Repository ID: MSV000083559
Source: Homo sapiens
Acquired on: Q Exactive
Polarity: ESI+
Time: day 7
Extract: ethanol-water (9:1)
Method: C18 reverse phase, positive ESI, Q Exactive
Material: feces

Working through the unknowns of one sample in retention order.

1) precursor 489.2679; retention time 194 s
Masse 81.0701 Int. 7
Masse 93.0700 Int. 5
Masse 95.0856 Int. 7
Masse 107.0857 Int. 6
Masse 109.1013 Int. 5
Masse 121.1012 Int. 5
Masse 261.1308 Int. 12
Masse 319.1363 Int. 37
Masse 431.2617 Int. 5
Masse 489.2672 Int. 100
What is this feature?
Ion C22H42NaO10+, likely [M+Na]+ of C22H42O10; structure open.

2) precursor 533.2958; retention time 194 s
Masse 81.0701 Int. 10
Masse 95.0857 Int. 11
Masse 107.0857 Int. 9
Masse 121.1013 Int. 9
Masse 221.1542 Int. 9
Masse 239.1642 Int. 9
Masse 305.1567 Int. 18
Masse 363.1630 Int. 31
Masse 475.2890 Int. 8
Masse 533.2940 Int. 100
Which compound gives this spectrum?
Ion C24H46NaO11+, likely [M+Na]+ of C24H46O11; structure open. This ion alone may not settle the call.

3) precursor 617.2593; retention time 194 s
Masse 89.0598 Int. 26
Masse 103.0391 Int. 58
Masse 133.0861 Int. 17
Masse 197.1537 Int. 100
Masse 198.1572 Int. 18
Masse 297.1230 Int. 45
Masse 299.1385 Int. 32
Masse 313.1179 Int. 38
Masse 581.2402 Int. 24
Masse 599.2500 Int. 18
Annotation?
Losses from the precursor: H2O to 599.2500, 2 H2O to 581.2402. Small ions: 103.0391 C4H7O3+, 89.0598 C4H9O2+. Commonly read as 89.0598 (polyethylene glycol unit), though other structures fit. No confident formula. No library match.

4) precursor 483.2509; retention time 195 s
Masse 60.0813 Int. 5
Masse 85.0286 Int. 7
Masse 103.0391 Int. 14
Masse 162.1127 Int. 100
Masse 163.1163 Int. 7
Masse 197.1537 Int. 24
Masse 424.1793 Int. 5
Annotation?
Small ions: 103.0391 C4H7O3+, 85.0286 C4H5O2+. No confident formula. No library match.

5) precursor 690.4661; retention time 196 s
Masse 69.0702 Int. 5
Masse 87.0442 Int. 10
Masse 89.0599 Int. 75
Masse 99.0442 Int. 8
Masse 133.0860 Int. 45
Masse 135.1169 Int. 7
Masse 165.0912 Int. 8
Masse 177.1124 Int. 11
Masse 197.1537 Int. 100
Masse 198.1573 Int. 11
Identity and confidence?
Ion C32H68NO14+, likely [M+NH4]+ of C32H64O14; structure open.
Candidates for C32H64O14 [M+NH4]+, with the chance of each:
  O=C(CCCCCCCCCO)OCCOCCOCCOCCOCCOCCOCCOCCOCCOCCOCCO (in silico) 0.11
  not listed 0.89

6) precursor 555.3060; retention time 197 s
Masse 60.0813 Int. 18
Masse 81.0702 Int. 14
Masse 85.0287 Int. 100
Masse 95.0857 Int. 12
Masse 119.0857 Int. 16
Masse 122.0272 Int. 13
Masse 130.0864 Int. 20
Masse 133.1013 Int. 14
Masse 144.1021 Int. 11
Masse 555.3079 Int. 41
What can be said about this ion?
Small ions: 133.1013 C10H13+, 119.0857 C9H11+, 85.0287 C4H5O2+, 81.0702 C6H9+, 60.0813 C3H10N+. Commonly read as 85.0287 (the acylcarnitine marker), though other structures fit. Tentative formulas, best first: C31H43N2O7+ (score 0.12, explains 95%). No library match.

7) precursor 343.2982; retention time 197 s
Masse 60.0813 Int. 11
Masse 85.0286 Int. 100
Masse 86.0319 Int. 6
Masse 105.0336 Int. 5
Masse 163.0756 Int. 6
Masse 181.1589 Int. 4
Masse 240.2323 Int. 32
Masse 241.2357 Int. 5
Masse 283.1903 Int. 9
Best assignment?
Small ions: 85.0286 C4H5O2+, 60.0813 C3H10N+. Commonly read as 85.0286 (the acylcarnitine marker), though other structures fit. No confident formula. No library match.

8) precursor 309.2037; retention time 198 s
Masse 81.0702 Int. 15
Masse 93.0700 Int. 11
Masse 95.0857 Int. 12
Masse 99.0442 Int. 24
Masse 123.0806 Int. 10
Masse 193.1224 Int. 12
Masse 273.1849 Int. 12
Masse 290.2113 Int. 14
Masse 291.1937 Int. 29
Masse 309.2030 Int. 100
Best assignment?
Losses from the precursor: H2O to 291.1937. Small ions: 95.0857 C7H11+, 93.0700 C7H9+, 81.0702 C6H9+. Tentative formulas, best first: C16H30NaO4+ (score 0.14, explains 80%). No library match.
